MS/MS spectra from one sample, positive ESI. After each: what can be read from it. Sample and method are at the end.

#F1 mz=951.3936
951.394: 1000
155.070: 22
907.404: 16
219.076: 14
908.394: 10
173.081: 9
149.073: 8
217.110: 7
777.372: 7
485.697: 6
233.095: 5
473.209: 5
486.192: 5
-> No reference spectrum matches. No formula scored well. Losses from the precursor: HNCO to 908.394, CO2 to 907.404. RT 321 s.

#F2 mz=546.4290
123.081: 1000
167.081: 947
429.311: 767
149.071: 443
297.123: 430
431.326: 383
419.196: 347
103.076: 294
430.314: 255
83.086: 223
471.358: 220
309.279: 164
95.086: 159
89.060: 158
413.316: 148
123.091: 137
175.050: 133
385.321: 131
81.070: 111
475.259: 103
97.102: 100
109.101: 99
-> Best ion formula, uncertain: C32H56N3O4+. Confidence 0.75. RT 493 s.
Peaks: 81.070: C6H9+; 83.086: C6H11+; 95.086: C7H11+; 97.102: C7H13+; 103.076: C5H11O2+; 109.101: C8H13+; 123.081: C8H11O+; 123.091: C7H11N2+; 149.071: C8H9N2O+; 167.081: C8H11N2O2+; 175.050: C9H7N2O2+; 309.279: C20H37O2+; 385.321: C25H41N2O+; 413.316: C26H41N2O2+; 429.311: C26H41N2O3+; 431.326: C26H43N2O3+; 471.358: C29H47N2O3+ loss of C3H9NO

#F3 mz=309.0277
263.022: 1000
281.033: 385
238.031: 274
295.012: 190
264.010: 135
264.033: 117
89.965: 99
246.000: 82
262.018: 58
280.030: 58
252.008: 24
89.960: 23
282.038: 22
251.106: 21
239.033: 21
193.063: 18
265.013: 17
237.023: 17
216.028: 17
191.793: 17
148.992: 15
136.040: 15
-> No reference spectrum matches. Ranked ion formulas (unconfirmed): C11H9N4O5S+ (score 0.10, explains 85%). Losses from the precursor: CO to 281.033, CH2O2 to 263.022. RT 45 s.

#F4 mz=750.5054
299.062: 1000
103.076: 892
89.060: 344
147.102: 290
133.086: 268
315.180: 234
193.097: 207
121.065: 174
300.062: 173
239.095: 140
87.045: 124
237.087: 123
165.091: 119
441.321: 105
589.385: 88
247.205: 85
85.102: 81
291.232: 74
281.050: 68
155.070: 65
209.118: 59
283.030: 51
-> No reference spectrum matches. No formula scored well. Low-mass fragments fit 89.060 C4H9O2+, 87.045 C4H7O2+, 85.102 C6H13+. RT 459 s.

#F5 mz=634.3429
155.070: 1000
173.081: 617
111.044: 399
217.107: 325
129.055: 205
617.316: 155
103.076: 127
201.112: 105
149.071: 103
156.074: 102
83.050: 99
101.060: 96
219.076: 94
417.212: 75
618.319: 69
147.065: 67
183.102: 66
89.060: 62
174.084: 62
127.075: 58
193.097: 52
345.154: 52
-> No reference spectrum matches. No formula scored well. Losses from the precursor: NH3 to 617.316. Low-mass fragments fit 89.060 C4H9O2+. RT 346 s.

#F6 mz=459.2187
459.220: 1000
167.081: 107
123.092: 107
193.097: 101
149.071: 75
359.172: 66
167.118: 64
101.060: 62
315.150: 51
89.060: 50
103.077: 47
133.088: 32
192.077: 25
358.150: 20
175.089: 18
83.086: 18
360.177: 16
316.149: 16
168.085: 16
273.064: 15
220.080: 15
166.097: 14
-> Ion formula C20H36NaO10+; adduct and structure open. This ion alone may not settle the call. RT 205 s.

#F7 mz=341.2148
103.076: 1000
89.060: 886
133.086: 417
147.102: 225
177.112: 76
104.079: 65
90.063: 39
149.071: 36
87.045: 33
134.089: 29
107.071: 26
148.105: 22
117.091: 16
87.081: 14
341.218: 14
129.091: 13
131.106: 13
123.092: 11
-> [M+H]+ of C15H32O8; a weak lead is COCCOCCOCCOCCOCCOCCOCCO or something close to it. Likely class: Organooxygen compounds. Confidence 0.52. RT 229 s.
Peaks: 89.060: C4H9O2+; 103.076: C5H11O2+; 147.102: C7H15O3+; 177.112: C8H17O4+; 341.218: C15H33O8+ precursor
Candidates for C15H32O8 [M+H]+, with the chance of each: COCCOCCOCCOCCOCCOCCOCCO (50%); other (50%)

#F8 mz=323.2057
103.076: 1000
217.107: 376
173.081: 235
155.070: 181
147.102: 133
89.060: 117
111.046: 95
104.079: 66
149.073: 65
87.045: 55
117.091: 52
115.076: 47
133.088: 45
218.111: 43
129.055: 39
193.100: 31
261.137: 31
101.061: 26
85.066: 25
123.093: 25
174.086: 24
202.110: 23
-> Likely formula C15H30O7 ([M+H]+, ion C15H31O7+). Confidence 0.88. RT 196 s.
Peaks: 87.045: C4H7O2+; 89.060: C4H9O2+; 103.076: C5H11O2+; 111.046: C6H7O2+; 115.076: C6H11O2+; 117.091: C6H13O2+; 147.102: C7H15O3+

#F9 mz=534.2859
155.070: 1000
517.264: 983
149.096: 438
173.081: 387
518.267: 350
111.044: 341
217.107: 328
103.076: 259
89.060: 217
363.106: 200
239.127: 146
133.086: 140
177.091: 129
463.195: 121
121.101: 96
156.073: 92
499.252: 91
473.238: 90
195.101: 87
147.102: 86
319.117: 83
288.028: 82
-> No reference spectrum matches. Ranked ion formulas (unconfirmed): C25H45NO9P+ (score 0.20, explains 94%). Losses from the precursor: NH3 to 517.264. Low-mass fragments fit 89.060 C4H9O2+. RT 278 s.

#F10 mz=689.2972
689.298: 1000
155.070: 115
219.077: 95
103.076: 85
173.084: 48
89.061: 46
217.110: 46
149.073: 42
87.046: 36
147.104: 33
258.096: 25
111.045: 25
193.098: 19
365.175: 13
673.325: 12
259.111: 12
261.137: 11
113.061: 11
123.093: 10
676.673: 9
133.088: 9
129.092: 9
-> Best ion formula, uncertain: C30H50NaO16+. Confidence 0.53. RT 252 s.
Peaks: 87.046: C4H7O2+; 89.061: C4H9O2+; 103.076: C5H11O2+; 111.045: C6H7O2+; 113.061: C6H9O2+; 129.092: C7H13O2+; 147.104: C7H15O3+; 217.110: C10H17O5+; 261.137: C12H21O6+; 689.298: C30H50NaO16+ precursor

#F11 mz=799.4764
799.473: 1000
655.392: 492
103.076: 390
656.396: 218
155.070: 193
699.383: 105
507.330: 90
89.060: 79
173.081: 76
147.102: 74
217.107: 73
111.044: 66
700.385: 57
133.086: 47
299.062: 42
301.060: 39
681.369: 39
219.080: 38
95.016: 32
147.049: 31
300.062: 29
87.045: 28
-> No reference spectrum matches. No formula scored well. Low-mass fragments fit 89.060 C4H9O2+, 87.045 C4H7O2+. RT 457 s.

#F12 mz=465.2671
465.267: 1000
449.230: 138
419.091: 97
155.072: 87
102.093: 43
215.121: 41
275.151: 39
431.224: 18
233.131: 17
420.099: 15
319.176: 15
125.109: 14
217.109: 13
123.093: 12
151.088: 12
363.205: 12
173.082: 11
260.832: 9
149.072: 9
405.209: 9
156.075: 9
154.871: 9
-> Ion formula C20H42NaO10+; adduct and structure open. This ion alone may not settle the call. RT 178 s.

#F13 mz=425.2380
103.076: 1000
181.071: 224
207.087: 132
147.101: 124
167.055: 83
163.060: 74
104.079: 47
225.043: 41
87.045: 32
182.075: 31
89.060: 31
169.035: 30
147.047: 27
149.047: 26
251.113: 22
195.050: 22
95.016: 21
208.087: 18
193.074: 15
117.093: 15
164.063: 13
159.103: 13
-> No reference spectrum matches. Ranked ion formulas (unconfirmed): C19H37O10+ (score 0.47, explains 90%). RT 470 s.

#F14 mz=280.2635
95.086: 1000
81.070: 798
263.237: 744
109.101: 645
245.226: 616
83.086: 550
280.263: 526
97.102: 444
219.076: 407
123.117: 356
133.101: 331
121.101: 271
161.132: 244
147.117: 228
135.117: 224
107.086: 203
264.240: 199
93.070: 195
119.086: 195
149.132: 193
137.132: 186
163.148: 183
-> Best ion formula, uncertain: C18H34NO+. Confidence 0.80. RT 434 s.
Peaks: 81.070: C6H9+; 83.086: C6H11+; 93.070: C7H9+; 95.086: C7H11+; 97.102: C7H13+; 107.086: C8H11+; 109.101: C8H13+; 119.086: C9H11+; 121.101: C9H13+; 123.117: C9H15+; 135.117: C10H15+; 137.132: C10H17+; 147.117: C11H15+; 149.132: C11H17+; 163.148: C12H19+; 245.226: C18H29+ loss of H2O + NH3; 263.237: C18H31O+ loss of NH3; 280.263: C18H34NO+ precursor

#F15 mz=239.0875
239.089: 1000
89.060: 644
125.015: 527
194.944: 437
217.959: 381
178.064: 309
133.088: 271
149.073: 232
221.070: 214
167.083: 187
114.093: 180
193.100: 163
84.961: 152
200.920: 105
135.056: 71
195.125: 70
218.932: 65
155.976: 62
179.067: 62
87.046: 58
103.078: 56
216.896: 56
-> Best ion formula, uncertain: C10H16NaO5+. This ion alone may not settle the call. Much of the strong signal is not assigned to this ion. RT 96 s.

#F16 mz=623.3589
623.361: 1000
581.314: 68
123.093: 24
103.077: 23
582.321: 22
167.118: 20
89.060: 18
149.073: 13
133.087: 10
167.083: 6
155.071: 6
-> Likely formula C28H56O13 ([M+Na]+, ion C28H56NaO13+). Likely class: Organooxygen compounds. This ion alone may not settle the call. Confidence 0.88. RT 222 s.
Peaks: 89.060: C4H9O2+; 103.077: C5H11O2+; 581.314: C25H50NaO13+ loss of C3H6; 623.361: C28H56NaO13+ precursor

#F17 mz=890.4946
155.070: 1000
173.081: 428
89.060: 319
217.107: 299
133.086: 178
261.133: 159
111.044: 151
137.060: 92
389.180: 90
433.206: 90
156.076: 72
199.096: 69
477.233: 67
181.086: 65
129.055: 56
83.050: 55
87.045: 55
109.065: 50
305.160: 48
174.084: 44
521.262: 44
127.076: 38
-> Best ion formula, uncertain: C40H76NO20+. Confidence 0.85. RT 270 s.
Peaks: 83.050: C5H7O+; 87.045: C4H7O2+; 89.060: C4H9O2+; 109.065: C7H9O+; 111.044: C6H7O2+; 129.055: C6H9O3+; 137.060: C8H9O2+; 181.086: C10H13O3+; 199.096: C10H15O4+; 217.107: C10H17O5+; 261.133: C12H21O6+; 305.160: C14H25O7+; 521.262: C24H41O12+

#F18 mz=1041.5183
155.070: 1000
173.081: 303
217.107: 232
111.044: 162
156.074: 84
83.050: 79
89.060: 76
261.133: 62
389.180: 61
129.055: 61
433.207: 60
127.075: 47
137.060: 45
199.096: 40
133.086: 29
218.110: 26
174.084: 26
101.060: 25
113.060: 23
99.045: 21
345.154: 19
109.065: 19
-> Best ion formula, uncertain: C48H81O24+. This ion alone may not settle the call. Confidence 0.77. RT 330 s.
Peaks: 83.050: C5H7O+; 89.060: C4H9O2+; 111.044: C6H7O2+; 127.075: C7H11O2+; 129.055: C6H9O3+; 137.060: C8H9O2+; 199.096: C10H15O4+; 217.107: C10H17O5+; 261.133: C12H21O6+

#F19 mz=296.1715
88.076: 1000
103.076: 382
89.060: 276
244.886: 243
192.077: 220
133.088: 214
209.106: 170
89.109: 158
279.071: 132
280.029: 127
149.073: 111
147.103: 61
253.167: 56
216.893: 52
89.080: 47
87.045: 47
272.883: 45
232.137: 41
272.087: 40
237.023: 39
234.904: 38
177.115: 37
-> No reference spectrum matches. Ranked ion formulas (unconfirmed): C12H26NO7+ (score 0.21, explains 50%); C13H22N5O3+ (score 0.10, explains 67%). Low-mass fragments fit 89.109 C4H13N2+, 89.060 C4H9O2+, 88.076 C4H10NO+. RT 42 s.

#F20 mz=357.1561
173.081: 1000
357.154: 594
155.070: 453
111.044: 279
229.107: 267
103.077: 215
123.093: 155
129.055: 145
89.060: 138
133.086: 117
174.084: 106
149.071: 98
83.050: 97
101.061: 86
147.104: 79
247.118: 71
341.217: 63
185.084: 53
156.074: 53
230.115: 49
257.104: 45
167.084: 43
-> Best ion formula, uncertain: C17H25O8+. Confidence 0.75. RT 209 s.
Peaks: 83.050: C5H7O+; 89.060: C4H9O2+; 101.061: C5H9O2+; 103.077: C5H11O2+; 111.044: C6H7O2+; 129.055: C6H9O3+; 147.104: C7H15O3+; 229.107: C11H17O5+; 247.118: C11H19O6+; 257.104: C12H17O6+; 357.154: C17H25O8+ precursor

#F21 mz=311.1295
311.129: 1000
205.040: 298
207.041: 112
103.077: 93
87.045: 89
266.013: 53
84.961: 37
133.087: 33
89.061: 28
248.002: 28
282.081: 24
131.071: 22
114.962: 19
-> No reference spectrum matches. No formula scored well. Low-mass fragments fit 89.061 C4H9O2+, 87.045 C4H7O2+. RT 32 s.

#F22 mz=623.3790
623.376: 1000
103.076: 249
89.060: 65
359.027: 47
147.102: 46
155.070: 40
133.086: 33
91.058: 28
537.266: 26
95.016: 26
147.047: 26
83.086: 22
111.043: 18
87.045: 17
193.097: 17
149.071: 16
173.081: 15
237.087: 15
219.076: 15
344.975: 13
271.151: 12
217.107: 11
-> Likely formula C32H56O10 ([M+Na]+, ion C32H56NaO10+). This ion alone may not settle the call. Confidence 0.72. RT 435 s.
Peaks: 83.086: C6H11+; 87.045: C4H7O2+; 89.060: C4H9O2+; 103.076: C5H11O2+; 147.102: C7H15O3+; 537.266: C26H42NaO10+ loss of C6H14; 623.376: C32H56NaO10+ precursor

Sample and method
Sample origin: Homo sapiens
Mass spectrometer: Q Exactive
Study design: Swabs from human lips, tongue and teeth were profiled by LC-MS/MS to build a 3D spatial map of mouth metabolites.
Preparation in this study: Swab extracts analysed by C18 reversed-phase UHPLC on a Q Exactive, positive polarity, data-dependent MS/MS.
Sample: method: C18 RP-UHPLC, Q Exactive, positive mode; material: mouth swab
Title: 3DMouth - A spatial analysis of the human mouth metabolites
